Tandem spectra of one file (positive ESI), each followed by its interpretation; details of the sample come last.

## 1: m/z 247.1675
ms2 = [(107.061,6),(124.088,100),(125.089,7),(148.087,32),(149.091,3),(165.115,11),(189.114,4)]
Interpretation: Best ion formula, uncertain: C12H19N6+. RT = 849 s.
Assigned peaks: 165.115 C8H13N4+ (loss of C4H6N2) | 148.087 C8H10N3+ (loss of C4H9N3) | 124.088 C6H10N3+ | 107.061 C6H7N2+

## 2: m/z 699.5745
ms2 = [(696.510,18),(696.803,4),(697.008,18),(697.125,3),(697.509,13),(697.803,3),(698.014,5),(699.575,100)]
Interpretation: Reads as inorganic or metal-containing ion. RT = 822 s

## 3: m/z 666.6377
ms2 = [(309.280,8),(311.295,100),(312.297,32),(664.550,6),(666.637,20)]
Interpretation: Best ion formula, uncertain: C42H84NO4+. RT = 691 s.
Assigned peaks: 666.637 C42H84NO4+ (precursor) | 311.295 C20H39O2+ | 309.280 C20H37O2+
Structure candidates for C42H84NO4 [M]+, most likely first: dimethylbis[2-(octadecanoyloxy)ethyl]azanium, CCCCCCCCCCCCCCCCCC(=O)OCC[N+](C)(C)CCOC(=O)CCCCCCCCCCCCCCCCC: 30% | other: 70%

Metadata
Organism listed for the study: Homo sapiens
Mass spectrometer: maXis
Material: child mattress dust
Health: no asthma
Dataset: Mattress Dust
MassIVE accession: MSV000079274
